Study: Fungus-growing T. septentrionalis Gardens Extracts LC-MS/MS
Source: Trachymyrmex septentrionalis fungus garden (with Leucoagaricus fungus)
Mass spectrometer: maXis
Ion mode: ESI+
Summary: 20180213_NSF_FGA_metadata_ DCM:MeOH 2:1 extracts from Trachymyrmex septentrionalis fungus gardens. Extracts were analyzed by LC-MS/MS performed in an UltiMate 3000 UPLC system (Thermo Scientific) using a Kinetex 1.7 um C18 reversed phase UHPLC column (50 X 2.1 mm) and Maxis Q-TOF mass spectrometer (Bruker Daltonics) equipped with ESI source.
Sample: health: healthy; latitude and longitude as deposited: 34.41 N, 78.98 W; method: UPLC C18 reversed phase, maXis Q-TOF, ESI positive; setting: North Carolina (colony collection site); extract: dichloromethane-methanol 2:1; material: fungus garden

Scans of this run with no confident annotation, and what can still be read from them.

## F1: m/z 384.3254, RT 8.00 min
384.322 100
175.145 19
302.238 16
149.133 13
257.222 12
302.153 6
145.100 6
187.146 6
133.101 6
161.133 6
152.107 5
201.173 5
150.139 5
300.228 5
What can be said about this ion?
Small ions: 161.133 C12H17+, 149.133 C11H17+, 133.101 C10H13+.

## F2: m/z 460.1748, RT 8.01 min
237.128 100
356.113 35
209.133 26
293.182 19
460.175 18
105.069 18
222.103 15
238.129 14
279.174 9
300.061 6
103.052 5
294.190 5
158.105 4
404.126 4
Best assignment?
Ranked ion formulas (unconfirmed): C19H30N3O8S+ (score 0.11, explains 90%).

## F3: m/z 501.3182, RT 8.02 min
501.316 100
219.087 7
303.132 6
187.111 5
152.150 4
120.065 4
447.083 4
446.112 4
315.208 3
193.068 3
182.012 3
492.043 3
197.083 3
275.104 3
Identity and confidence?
Small ions: 120.065 C4H10NO3+.

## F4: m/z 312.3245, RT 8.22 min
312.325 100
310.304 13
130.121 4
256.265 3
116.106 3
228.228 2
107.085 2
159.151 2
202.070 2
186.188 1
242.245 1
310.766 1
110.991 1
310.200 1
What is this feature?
Best ion formula, uncertain: C20H42NO+. A better scan would help confirm this.

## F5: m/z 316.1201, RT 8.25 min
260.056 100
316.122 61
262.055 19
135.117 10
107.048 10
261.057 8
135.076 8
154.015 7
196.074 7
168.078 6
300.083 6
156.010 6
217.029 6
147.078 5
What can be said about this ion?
Composition C17H19ClN3O+; not identified further. A better scan would help confirm this.

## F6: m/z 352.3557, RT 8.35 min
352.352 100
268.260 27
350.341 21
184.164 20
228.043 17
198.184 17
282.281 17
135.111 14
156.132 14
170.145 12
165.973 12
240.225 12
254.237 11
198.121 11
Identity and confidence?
Unassigned.

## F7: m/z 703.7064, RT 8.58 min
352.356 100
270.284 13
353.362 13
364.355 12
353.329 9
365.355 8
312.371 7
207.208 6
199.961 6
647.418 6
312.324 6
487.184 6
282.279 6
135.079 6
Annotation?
The ion at 352.356 would be the monomer if this is a proton-bound dimer. Ranked ion formulas (unconfirmed): C46H91N2O2+ (score 0.29, explains 44%).

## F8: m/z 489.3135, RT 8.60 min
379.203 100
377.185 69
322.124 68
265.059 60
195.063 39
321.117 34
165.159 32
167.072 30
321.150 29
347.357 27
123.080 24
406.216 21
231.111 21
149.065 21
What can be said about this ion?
Best ion formula, uncertain: C29H46O4P+. A better scan would help confirm this. Some main peaks are unassigned, so the spectrum may be mixed.
